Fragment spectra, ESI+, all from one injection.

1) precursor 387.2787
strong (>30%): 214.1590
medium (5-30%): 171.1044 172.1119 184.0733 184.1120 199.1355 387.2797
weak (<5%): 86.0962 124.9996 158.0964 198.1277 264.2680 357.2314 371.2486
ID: [M+H]+ of C27H34N2; best candidate, uncertain: CC1=CC(C)(C)Nc2ccc(C(C)(C)c3ccc4c(c3)C(C)=CC(C)(C)N4)cc21. tR 3.4 min.
Peak assignments: 387.2797 precursor; 214.1590 C15H20N+ loss of C12H15N; 199.1355 C14H17N+•; 198.1277 C14H16N+ loss of C13H19N; 184.1120 C13H14N+; 172.1119 C12H14N+; 158.0964 C11H12N+
Candidates for C27H34N2 [M+H]+, with the chance of each: 60% CC1=CC(C)(C)Nc2ccc(C(C)(C)c3ccc4c(c3)C(C)=CC(C)(C)N4)cc21; 7% CC1=CC(C)(C)Nc2cc(C(C)(C)c3ccc4c(c3)NC(C)(C)C=C4C)ccc21; 33% other

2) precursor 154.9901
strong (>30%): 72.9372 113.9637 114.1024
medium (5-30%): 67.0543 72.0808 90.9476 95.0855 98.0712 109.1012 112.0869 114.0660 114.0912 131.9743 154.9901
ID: Probably not a sample metabolite as such: iron adduct ion, FeC4H7N2O+. This scan alone may not settle the call. tR 3.5 min.

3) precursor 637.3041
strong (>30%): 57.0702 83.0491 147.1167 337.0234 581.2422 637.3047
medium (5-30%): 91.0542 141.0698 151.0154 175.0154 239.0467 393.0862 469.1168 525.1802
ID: Tentative composition C33H51O8P2+. tR 3.3 min.
Peak assignments: 637.3047 precursor; 581.2422 C29H43O8P2+ loss of C4H8; 525.1802 C25H35O8P2+ loss of C8H16; 469.1168 C21H27O8P2+ loss of C12H24; 393.0862 C15H23O8P2+; 337.0234 C11H15O8P2+; 239.0467 C11H12O4P+; 175.0154 C6H8O4P+; 151.0154 C4H8O4P+; 147.1167 C11H15+; 141.0698 C11H9+; 91.0542 C7H7+; 83.0491 C5H7O+; 57.0702 C4H9+
Candidates for C33H50O8P2 [M+H]+, with the chance of each: 49% CC(C)(C)c1ccc(OP2(=O)OCC3(CO2)COP(=O)(Oc2ccc(C(C)(C)C)cc2C(C)(C)C)OC3)c(C(C)(C)C)c1; 51% other

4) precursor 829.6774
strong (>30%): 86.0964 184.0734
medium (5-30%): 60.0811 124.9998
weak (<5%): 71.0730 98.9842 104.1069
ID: Tentative composition C47H94N2O7P+. tR 3.3 min.
Peak assignments: 184.0734 C5H15NO4P+; 124.9998 C2H6O4P+; 86.0964 C5H12N+; 60.0811 C3H10N+

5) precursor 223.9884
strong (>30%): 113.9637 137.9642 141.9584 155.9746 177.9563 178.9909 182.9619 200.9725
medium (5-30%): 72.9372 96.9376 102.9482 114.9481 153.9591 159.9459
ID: Likely inorganic or metal-containing ion. tR 3.4 min.

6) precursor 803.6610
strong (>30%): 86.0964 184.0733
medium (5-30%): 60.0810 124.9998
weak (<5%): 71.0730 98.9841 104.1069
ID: Fragments with one fitting formula: 86.0964 C5H12N+, 60.0810 C3H10N+. tR 3.3 min.

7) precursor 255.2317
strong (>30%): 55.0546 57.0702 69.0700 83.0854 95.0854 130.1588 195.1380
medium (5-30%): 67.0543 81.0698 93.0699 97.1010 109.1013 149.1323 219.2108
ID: Ion formula C16H31O2+; adduct and structure open. Likely class: Fatty Acyls. tR 3.6 min.
Peak assignments: 219.2108 C16H27+ loss of 2 H2O; 109.1013 C8H13+ loss of C8H18O2; 97.1010 C7H13+ loss of C9H18O2; 95.0854 C7H11+ loss of C9H20O2; 93.0699 C7H9+ loss of C9H22O2; 83.0854 C6H11+ loss of C10H20O2; 81.0698 C6H9+ loss of C10H22O2; 69.0700 C5H9+ loss of C11H22O2; 67.0543 C5H7+ loss of C11H24O2; 57.0702 C4H9+ loss of C12H22O2; 55.0546 C4H7+

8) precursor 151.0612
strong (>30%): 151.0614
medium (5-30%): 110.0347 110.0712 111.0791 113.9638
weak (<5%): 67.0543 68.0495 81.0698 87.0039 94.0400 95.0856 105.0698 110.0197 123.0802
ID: Ion formula C6H7N4O+; adduct and structure open. This scan alone may not settle the call. tR 3.4 min.

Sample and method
Organism or sample type: Mus musculus
MS platform: Q Exactive
Preparation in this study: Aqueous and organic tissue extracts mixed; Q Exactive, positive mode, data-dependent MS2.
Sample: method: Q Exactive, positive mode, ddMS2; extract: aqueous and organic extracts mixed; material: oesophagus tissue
Data set: Mice GIMap Oesophagus Positive
Accession: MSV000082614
